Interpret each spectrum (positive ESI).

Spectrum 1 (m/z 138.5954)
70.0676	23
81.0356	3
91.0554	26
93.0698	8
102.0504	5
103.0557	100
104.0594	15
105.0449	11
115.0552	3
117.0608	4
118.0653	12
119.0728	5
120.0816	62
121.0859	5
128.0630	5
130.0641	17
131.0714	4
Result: No confident match or formula. Retention 0.4 min.

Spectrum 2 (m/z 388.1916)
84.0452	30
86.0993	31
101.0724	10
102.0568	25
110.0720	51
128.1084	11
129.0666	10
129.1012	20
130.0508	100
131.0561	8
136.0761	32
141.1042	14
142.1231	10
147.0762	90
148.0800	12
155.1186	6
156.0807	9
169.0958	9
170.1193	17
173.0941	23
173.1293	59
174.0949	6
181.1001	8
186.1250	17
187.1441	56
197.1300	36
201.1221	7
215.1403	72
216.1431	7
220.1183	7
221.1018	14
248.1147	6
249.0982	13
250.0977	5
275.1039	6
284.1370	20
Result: Fragments with one fitting formula: 170.1193 C9H16NO2+, 147.0762 C5H11N2O3+, 130.0508 C5H8NO3+, 128.1084 C7H14NO+, 101.0724 C4H9N2O+, 84.0452 C4H6NO+. Retention 0.4 min.

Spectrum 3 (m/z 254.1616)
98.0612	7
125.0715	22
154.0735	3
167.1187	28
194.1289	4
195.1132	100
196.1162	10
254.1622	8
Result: [M+H]+ of C11H19N5O2; a weak lead is Verpacamide A, NC(N)=NCCCC1NC(=O)C2CCCN2C1=O or something close to it. Class: Carboxylic acids and derivatives. Estimated probability 0.68. Retention 0.4 min.
Possible structures for C11H19N5O2 [M+H]+ (probability): Verpacamide A, NC(N)=NCCCC1NC(=O)C2CCCN2C1=O: 0.68; not listed: 0.32
Annotated peaks: m/z 98.0612 C5H8NO+; m/z 125.0715 C6H9N2O+; m/z 167.1187 C9H15N2O+; m/z 194.1289 C10H16N3O+; m/z 195.1132 C10H15N2O2+; m/z 254.1622 C11H20N5O2+ (precursor)

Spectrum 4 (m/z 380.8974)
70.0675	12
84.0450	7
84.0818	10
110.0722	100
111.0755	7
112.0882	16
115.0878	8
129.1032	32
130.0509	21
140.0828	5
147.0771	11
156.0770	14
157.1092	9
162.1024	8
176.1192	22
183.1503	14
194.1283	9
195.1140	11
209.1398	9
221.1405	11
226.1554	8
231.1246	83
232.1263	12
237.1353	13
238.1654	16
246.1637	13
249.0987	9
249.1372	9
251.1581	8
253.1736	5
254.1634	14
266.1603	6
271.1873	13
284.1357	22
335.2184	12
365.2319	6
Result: Fragments with one fitting formula: 156.0770 C6H10N3O2+, 130.0509 C5H8NO3+, 115.0878 C5H11N2O+, 84.0818 C5H10N+, 84.0450 C4H6NO+. Retention 0.4 min.

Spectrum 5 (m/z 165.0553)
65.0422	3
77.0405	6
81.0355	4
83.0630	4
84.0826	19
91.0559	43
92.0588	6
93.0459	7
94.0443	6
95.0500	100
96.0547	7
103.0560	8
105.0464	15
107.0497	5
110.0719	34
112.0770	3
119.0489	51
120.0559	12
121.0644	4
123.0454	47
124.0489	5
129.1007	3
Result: Precursor loses C2H2O to 123.0454, C2H2O3 to 91.0559. Fragments with one fitting formula: 123.0454 C7H7O2+, 95.0500 C6H7O+. Retention 0.3 min.

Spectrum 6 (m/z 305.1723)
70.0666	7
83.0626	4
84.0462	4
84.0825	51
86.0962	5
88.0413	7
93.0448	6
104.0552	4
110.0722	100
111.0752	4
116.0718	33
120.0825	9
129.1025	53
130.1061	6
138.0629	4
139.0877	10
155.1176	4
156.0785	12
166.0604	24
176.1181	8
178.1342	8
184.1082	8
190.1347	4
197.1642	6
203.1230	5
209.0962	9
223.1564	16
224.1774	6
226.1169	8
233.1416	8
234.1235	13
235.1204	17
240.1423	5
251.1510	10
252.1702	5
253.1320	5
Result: Fragments with one fitting formula: 139.0877 C7H11N2O+, 116.0718 C5H10NO2+, 93.0448 C5H5N2+, 86.0962 C5H12N+. Retention 0.5 min.

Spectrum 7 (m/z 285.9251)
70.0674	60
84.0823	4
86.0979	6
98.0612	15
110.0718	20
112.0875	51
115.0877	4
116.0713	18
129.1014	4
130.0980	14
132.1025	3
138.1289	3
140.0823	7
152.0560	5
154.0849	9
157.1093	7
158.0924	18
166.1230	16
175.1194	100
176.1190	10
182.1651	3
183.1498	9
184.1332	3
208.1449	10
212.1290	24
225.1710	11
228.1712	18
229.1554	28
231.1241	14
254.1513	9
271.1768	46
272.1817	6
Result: Not annotated. Retention 0.3 min.

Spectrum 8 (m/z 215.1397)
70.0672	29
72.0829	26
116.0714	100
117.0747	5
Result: C10H19N2O3+; most likely C10H18N2O3 as [M+H]+. No structure assigned. Class: Carboxylic acids and derivatives. A better scan would help confirm this. Estimated probability 0.92. Retention 0.4 min.
Annotated peaks: m/z 116.0714 C5H10NO2+

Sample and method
Source given for the study: food metagenome
Instrument: maXis
Extract: ethanol-water
Method: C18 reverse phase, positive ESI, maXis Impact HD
Material: food
Title: GFOP - Food - Plate1-26;28
